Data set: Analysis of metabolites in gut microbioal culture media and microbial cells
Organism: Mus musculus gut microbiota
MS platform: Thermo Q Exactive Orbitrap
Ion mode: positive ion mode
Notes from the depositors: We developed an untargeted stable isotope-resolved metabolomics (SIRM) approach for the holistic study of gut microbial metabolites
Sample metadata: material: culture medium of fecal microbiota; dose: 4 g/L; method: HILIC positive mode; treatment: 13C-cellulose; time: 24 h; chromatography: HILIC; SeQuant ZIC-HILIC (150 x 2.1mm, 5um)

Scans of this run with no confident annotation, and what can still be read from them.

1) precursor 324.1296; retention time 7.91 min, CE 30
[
ion at 70.0659, 958 C4H8N+
ion at 72.0815, 510 C4H10N+
ion at 84.0814, 767 C5H10N+
ion at 86.0970, 408 C5H12N+
ion at 110.0715, 2629 C5H8N3+
ion at 132.0114, 475
ion at 133.0148, 473
ion at 146.0269, 607
ion at 150.0660, 481 C7H8N3O+
ion at 156.0767, 381
ion at 166.0611, 6259 C7H8N3O2+
ion at 176.0818, 1131 C9H10N3O+
ion at 180.0765, 531 C8H10N3O2+
ion at 195.0763, 757 C9H11N2O3+
ion at 200.0375, 467
ion at 204.0768, 572 C10H10N3O2+
ion at 208.0969, 437 C11H14NO3+
ion at 217.9940, 928
ion at 221.1031, 6054 C10H13N4O2+
ion at 222.1068, 651
ion at 249.0980, 9999 C11H13N4O3+
ion at 250.1018, 1355
ion at 252.1452, 3447 C11H18N5O2+
ion at 253.1494, 377
ion at 261.1229, 765
ion at 278.1246, 1121 C12H16N5O3+
ion at 306.1197, 1225 C13H16N5O4+
ion at 324.1310, 1572 C13H18N5O5+ (precursor)
]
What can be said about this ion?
[M+H]+ of C13H17N5O5; a weak lead is Anorexigenic peptide, O=C(O)CNC(=O)C(Cc1cnc[nH]1)NC(=O)C1CCC(=O)N1 or something close to it. (p = 0.64).
Ranked candidates: 0.64 Anorexigenic peptide, O=C(O)CNC(=O)C(Cc1cnc[nH]1)NC(=O)C1CCC(=O)N1 as [M+H]+ | 0.05 NC(CCC(=O)O)C(=O)NC(Cc1cnc[nH]1)C(=O)NCC(=O)O as [M+H-H2O]+ | 0.31 not listed

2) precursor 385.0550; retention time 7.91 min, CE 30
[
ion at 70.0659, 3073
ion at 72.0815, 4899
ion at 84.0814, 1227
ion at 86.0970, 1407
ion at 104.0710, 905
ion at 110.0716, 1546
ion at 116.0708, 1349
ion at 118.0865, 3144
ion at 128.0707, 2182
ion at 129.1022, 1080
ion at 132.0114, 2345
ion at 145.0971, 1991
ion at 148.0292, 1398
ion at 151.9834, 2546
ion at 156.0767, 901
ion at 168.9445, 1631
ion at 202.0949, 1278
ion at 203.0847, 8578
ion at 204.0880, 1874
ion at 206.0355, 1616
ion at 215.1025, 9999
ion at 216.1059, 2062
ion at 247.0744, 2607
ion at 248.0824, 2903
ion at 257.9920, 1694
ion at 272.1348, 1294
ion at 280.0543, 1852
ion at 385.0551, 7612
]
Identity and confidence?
Fragments with one fitting formula: 156.0767 C6H10N3O2+, 145.0971 C6H13N2O2+, 118.0865 C5H12NO2+, 116.0708 C5H10NO2+, 104.0710 C4H10NO2+, 86.0970 C5H12N+, 84.0814 C5H10N+, 72.0815 C4H10N+, 70.0659 C4H8N+. Tentative formulas, best first: C11H17N2O11S+ (88% of fragment height). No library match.

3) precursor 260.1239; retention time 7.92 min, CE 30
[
ion at 70.0659, 590 C4H8N+
ion at 74.0608, 424 C3H8NO+
ion at 84.0814, 293 C5H10N+
ion at 86.0066, 85
ion at 86.0970, 357 C5H12N+
ion at 101.0601, 119 C5H9O2+
ion at 110.0603, 451 C6H8NO+
ion at 112.0760, 192 C6H10NO+
ion at 113.0713, 88 C5H9N2O+
ion at 115.0869, 371 C5H11N2O+
ion at 116.0709, 84 C5H10NO2+
ion at 120.0657, 430 C4H10NO3+
ion at 130.0863, 320 C6H12NO2+
ion at 132.0114, 363
ion at 136.0757, 210 C8H10NO+
ion at 137.0709, 189 C7H9N2O+
ion at 141.0658, 113 C6H9N2O2+
ion at 149.0710, 467 C8H9N2O+
ion at 152.9496, 84
ion at 159.0763, 235 C6H11N2O3+
ion at 195.0586, 512
ion at 196.0625, 94
ion at 213.1230, 81
ion at 214.1183, 518 C9H16N3O3+
ion at 241.0636, 222
ion at 242.1131, 418 C10H16N3O4+
ion at 243.0797, 310
ion at 260.1238, 9999 C10H18N3O5+ (precursor)
]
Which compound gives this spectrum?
Ion C10H18N3O5+, likely [M+H]+ of C10H17N3O5; structure open. This scan alone may not settle the call. (p = 0.77)

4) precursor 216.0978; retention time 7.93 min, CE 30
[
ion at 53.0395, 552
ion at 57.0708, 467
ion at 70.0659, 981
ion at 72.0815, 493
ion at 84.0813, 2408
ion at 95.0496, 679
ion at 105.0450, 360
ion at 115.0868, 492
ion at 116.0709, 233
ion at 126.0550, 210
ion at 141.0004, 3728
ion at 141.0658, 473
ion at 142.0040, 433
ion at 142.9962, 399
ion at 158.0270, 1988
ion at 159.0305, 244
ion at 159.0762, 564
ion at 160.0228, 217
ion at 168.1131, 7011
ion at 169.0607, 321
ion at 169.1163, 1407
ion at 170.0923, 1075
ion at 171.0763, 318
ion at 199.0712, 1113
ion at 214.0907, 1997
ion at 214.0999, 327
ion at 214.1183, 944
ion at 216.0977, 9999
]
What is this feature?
Ion formula probably C8H14N3O4+. Another ion of the same compound would help confirm this.

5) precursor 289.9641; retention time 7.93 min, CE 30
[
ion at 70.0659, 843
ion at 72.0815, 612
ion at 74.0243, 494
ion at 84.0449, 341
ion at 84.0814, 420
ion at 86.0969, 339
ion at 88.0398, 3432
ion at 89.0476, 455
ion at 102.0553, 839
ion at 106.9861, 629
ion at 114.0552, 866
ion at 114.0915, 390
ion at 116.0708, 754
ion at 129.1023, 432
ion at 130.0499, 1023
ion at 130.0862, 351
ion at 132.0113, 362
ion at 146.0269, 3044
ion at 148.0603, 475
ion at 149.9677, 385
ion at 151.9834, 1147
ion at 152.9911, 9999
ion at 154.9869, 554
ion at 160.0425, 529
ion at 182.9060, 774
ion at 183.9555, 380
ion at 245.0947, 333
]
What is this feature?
Fragments with one fitting formula: 88.0398 C3H6NO2+, 72.0815 C4H10N+, 70.0659 C4H8N+. Tentative formulas, best first: C5H10NO7P2S+ (87% of fragment height). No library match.

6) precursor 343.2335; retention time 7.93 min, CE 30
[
ion at 58.0660, 399
ion at 70.0659, 2685 C4H8N+
ion at 72.0815, 1997 C4H10N+
ion at 84.0813, 1509 C5H10N+
ion at 86.0970, 311
ion at 102.0553, 396
ion at 104.0709, 914 C4H10NO2+
ion at 110.0715, 557 C5H8N3+
ion at 116.0708, 4055 C5H10NO2+
ion at 122.0713, 315
ion at 129.1022, 9999 C6H13N2O+
ion at 130.1055, 629
ion at 156.0767, 663 C6H10N3O2+
ion at 164.0979, 539
ion at 165.0545, 426 C9H9O3+
ion at 169.0607, 404 C7H9N2O3+
ion at 169.1333, 562 C9H17N2O+
ion at 178.0722, 2055
ion at 183.1491, 626 C10H19N2O+
ion at 199.1075, 449 C9H15N2O3+
ion at 201.1231, 1344 C9H17N2O3+
ion at 210.1033, 1454
ion at 215.1388, 303
ion at 227.1024, 610 C10H15N2O4+
ion at 228.1703, 1132 C11H22N3O2+
ion at 229.1181, 584 C10H17N2O4+
ion at 239.1387, 326
ion at 343.2327, 354 C16H31N4O4+ (precursor)
]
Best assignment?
[M+H]+ of C16H30N4O4; a weak lead is Lys-Val-Pro, CC(C)C(NC(=O)C(N)CCCCN)C(=O)N1CCCC1C(=O)O or something close to it. (p = 0.63).
Ranked candidates for C16H30N4O4 [M+H]+: 0.63 Lys-Val-Pro, CC(C)C(NC(=O)C(N)CCCCN)C(=O)N1CCCC1C(=O)O | 0.37 not listed

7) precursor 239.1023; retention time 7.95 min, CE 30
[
ion at 56.0504, 367
ion at 70.0659, 1124 C4H8N+
ion at 84.0450, 756 C4H6NO+
ion at 84.0813, 550 C5H10N+
ion at 109.0287, 464 C6H5O2+
ion at 110.0603, 615 C6H8NO+
ion at 114.0552, 1914 C5H8NO2+
ion at 130.0499, 526 C5H8NO3+
ion at 134.0270, 422
ion at 142.0498, 3750 C6H8NO3+
ion at 149.0709, 595 C8H9N2O+
ion at 164.0704, 787 C9H10NO2+
ion at 167.1178, 399
ion at 179.1177, 734
ion at 192.0653, 867 C10H10NO3+
ion at 193.0971, 459 C10H13N2O2+
ion at 193.1334, 3032
ion at 194.1369, 379
ion at 195.0585, 995
ion at 195.1126, 906 C10H15N2O2+
ion at 203.0813, 580 C11H11N2O2+
ion at 212.1280, 444
ion at 221.0918, 9999 C11H13N2O3+
ion at 221.1282, 602
ion at 222.0956, 1293
ion at 223.1074, 1846
ion at 237.0980, 382
ion at 239.1024, 4292 C11H15N2O4+ (precursor)
]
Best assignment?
Ion C11H15N2O4+, likely [M+H]+ of C11H14N2O4; structure open. (p = 0.82)

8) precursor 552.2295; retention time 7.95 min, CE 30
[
ion at 70.0659, 4375 C4H8N+
ion at 72.0815, 305
ion at 136.0756, 6284 C8H10NO+
ion at 137.0789, 572
ion at 159.0763, 447 C6H11N2O3+
ion at 177.0434, 1150 C9H7NO3+•
ion at 179.0404, 1473
ion at 181.0373, 361
ion at 187.0712, 555 C7H11N2O4+
ion at 203.1024, 9999 C8H15N2O4+
ion at 204.1061, 785
ion at 244.1288, 342
ion at 366.1653, 303
]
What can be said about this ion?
[M+H]+ of C24H33N5O10; a weak lead is CC(NC(=O)C(N)CC(=O)O)C(=O)NC(Cc1ccc(O)cc1)C(=O)N1CCCC1C(=O)NC(CO)C(=O)O or something close to it. (p = 0.51).
Ranked candidates for C24H33N5O10 [M+H]+: 0.24 CC(NC(=O)C(N)CC(=O)O)C(=O)NC(Cc1ccc(O)cc1)C(=O)N1CCCC1C(=O)NC(CO)C(=O)O | 0.03 NCC(=O)NC(CCC(=O)O)C(=O)NC(Cc1ccc(O)cc1)C(=O)N1CCCC1C(=O)NC(CO)C(=O)O (in silico) | 0.73 not listed

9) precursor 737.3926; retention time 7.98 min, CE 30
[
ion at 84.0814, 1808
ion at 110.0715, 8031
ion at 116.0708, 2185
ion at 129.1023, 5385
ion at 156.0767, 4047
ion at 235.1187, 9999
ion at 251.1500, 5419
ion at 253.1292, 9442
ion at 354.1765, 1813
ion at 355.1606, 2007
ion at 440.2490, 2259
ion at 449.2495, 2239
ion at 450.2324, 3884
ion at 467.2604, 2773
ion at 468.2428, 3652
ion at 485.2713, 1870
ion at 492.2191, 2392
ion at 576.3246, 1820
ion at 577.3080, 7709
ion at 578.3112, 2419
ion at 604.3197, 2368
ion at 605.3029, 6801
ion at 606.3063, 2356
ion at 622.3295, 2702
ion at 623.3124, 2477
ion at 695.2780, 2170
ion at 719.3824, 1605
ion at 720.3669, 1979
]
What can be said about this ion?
Losses from the precursor: NH3 to 720.3669, H2O to 719.3824. Fragments with one fitting formula: 156.0767 C6H10N3O2+, 116.0708 C5H10NO2+, 84.0814 C5H10N+. Tentative formulas, best first: C31H57N6O14+ (100% of fragment height). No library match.

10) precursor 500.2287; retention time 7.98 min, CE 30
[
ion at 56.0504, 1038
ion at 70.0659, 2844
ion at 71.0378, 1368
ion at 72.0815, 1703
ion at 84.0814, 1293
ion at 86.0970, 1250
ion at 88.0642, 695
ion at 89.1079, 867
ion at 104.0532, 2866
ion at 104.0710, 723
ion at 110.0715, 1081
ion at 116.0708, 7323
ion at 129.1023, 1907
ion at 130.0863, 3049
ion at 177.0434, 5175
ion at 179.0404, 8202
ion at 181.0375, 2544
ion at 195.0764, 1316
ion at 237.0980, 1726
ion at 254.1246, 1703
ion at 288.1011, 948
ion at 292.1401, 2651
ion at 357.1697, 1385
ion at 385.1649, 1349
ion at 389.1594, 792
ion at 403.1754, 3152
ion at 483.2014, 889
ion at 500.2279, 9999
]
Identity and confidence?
Losses from the precursor: NH3 to 483.2014. Fragments with one fitting formula: 116.0708 C5H10NO2+, 104.0710 C4H10NO2+, 89.1079 C4H13N2+, 86.0970 C5H12N+, 84.0814 C5H10N+, 72.0815 C4H10N+, 70.0659 C4H8N+, 56.0504 C3H6N+. No confident formula. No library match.

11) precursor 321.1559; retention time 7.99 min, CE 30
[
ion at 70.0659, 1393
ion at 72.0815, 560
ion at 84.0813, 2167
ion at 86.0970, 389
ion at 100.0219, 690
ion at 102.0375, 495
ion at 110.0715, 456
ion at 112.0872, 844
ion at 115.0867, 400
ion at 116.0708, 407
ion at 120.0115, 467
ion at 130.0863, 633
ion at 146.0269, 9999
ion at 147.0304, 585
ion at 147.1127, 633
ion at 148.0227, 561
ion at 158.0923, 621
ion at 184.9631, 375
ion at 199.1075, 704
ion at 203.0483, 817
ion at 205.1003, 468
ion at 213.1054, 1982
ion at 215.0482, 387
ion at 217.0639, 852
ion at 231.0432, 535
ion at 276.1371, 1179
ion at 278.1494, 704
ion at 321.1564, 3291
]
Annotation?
Fragments with one fitting formula: 158.0923 C6H12N3O2+, 147.1127 C6H15N2O2+, 84.0813 C5H10N+, 72.0815 C4H10N+, 70.0659 C4H8N+. No confident formula. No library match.

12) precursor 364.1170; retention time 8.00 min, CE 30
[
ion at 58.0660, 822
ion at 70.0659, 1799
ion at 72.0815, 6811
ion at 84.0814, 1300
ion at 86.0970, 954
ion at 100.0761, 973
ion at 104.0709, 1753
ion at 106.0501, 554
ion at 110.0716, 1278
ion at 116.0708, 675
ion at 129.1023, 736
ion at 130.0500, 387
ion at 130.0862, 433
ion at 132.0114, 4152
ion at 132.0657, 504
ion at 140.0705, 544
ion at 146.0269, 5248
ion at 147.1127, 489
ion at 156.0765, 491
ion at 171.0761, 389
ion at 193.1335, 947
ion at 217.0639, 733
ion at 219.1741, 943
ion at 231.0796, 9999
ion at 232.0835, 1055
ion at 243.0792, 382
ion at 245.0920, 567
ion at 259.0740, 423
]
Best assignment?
Fragments with one fitting formula: 132.0657 C5H10NO3+, 116.0708 C5H10NO2+, 106.0501 C3H8NO3+, 104.0709 C4H10NO2+, 100.0761 C5H10NO+, 86.0970 C5H12N+, 84.0814 C5H10N+, 72.0815 C4H10N+, 70.0659 C4H8N+, 58.0660 C3H8N+. Tentative formulas, best first: C13H22N3O7S+ (93% of fragment height). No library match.

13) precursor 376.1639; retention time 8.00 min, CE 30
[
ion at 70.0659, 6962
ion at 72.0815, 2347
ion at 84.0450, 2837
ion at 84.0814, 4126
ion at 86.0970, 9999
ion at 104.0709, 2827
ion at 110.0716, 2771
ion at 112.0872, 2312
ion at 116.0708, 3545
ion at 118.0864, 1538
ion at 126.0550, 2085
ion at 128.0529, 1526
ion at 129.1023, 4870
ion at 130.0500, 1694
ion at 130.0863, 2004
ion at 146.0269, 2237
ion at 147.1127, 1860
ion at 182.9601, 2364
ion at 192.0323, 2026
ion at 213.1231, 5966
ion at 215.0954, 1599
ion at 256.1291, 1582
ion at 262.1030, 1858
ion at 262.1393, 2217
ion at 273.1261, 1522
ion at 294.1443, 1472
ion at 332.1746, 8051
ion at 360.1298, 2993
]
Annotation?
Losses from the precursor: CO2 to 332.1746. Fragments with one fitting formula: 147.1127 C6H15N2O2+, 130.0500 C5H8NO3+, 118.0864 C5H12NO2+, 116.0708 C5H10NO2+, 104.0709 C4H10NO2+, 86.0970 C5H12N+, 84.0814 C5H10N+, 84.0450 C4H6NO+, 72.0815 C4H10N+, 70.0659 C4H8N+. No confident formula. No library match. The spectrum may be mixed.

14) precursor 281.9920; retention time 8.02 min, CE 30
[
ion at 70.0659, 361
ion at 72.0815, 321
ion at 84.0814, 391
ion at 99.0141, 386
ion at 100.0220, 1340 C4H6NS+
ion at 100.0761, 331
ion at 105.9784, 420 C2H4NS2+
ion at 110.0716, 494
ion at 118.0865, 481 C5H12NO2+
ion at 129.9781, 552 C4H4NS2+
ion at 131.9937, 1279 C4H6NS2+
ion at 133.0148, 308
ion at 145.0192, 7006
ion at 150.0495, 466
ion at 150.0774, 590
ion at 175.9834, 9999 C5H6NO2S2+
ion at 176.0374, 712 C6H10NO3S+
ion at 176.9876, 478
ion at 177.9792, 361
ion at 177.9990, 2617 C5H8NO2S2+
ion at 209.9711, 705 C5H8NO2S3+
ion at 235.9866, 331
ion at 263.9815, 474 C8H10NO3S3+
ion at 265.1178, 355
ion at 281.9919, 1247 C8H12NO4S3+ (precursor)
]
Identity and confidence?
Ion C8H12NO4S3+, likely [M+H]+ of C8H11NO4S3; structure open. (p = 0.78)

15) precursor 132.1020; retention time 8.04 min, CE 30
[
ion at 69.0707, 337
ion at 70.0659, 335
ion at 72.0452, 1557 C3H6NO+
ion at 73.0404, 1571
ion at 74.0243, 326
ion at 86.0606, 777 C4H8NO+
ion at 86.0970, 9999 C5H12N+
ion at 87.1003, 590
ion at 88.0763, 338
ion at 90.0555, 4631 C3H8NO2+
ion at 98.0969, 383
ion at 115.0505, 4609
ion at 132.1019, 341 C6H14NO2+ (precursor)
]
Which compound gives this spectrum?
[M+H]+ of C6H13NO2; a weak lead is Leucine, CC(C)CC(N)C(=O)O or something close to it. Likely class: Carboxylic acids and derivatives. (p = 0.50).
Ranked candidates for C6H13NO2 [M+H]+: 0.50 Leucine, CC(C)CC(N)C(=O)O | 0.03 Isoleucine, CCC(C)C(N)C(=O)O | 0.47 not listed

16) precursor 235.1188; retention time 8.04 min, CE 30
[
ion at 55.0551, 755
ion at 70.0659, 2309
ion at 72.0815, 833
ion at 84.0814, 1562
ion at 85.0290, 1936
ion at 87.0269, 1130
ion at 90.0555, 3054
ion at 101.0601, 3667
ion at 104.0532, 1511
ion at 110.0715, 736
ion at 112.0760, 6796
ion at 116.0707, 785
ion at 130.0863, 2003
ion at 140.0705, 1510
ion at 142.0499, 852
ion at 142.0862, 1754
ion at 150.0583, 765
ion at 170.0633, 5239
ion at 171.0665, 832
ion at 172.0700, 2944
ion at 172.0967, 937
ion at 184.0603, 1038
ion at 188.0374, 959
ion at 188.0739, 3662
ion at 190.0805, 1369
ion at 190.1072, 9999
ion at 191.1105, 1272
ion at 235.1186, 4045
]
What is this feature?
The ion is C11H15N4O2+. This scan alone may not settle the call.

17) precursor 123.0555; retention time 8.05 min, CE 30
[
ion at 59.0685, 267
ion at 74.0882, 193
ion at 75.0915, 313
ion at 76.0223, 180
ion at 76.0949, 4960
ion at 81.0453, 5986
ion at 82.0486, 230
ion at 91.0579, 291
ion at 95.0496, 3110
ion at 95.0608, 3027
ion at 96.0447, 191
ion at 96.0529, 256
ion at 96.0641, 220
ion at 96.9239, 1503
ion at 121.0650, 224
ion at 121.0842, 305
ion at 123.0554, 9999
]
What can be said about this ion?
Ion C6H7N2O+, likely [M+H]+ of C6H6N2O; structure open.

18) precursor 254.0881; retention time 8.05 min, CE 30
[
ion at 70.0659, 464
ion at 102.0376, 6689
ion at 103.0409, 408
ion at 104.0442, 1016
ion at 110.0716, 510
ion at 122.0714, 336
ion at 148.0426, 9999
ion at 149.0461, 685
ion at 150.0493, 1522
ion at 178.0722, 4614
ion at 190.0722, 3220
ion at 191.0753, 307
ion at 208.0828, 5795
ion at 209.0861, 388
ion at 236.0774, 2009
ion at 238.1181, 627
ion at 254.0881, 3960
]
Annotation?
Losses from the precursor: CH2O2 to 208.0828, CH2O2 + H2O to 190.0722. Tentative formulas, best first: C9H20NO3S2+ (75% of fragment height). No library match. The spectrum may be mixed.

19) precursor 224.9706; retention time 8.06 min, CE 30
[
ion at 55.0187, 2462 C3H3O+
ion at 61.0115, 595 C2H5S+
ion at 70.0659, 691
ion at 83.0610, 1208
ion at 84.0450, 653
ion at 84.0813, 666
ion at 86.0969, 843
ion at 87.0446, 449 C4H7O2+
ion at 90.9676, 1178 C2H3S2+
ion at 96.9239, 2392
ion at 100.0219, 1064
ion at 102.9852, 1542 C3H3O2S+
ion at 103.0393, 1669 C4H7O3+
ion at 105.0008, 4868 C3H5O2S+
ion at 118.9621, 4641 C3H3OS2+
ion at 120.9777, 1108 C3H5OS2+
ion at 122.0271, 3886
ion at 124.9549, 9999 C2H5S3+
ion at 129.0659, 621
ion at 130.0499, 934
ion at 136.9725, 1389 C3H5O2S2+
ion at 146.0269, 2309
ion at 152.9496, 3110 C3H5OS3+
ion at 164.0374, 529
ion at 165.0546, 1175
ion at 168.9444, 1071 C3H5O2S3+
ion at 207.0763, 1203
ion at 209.0920, 1489
]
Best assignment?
Ion formula probably C6H9O3S3+. (p = 0.79)
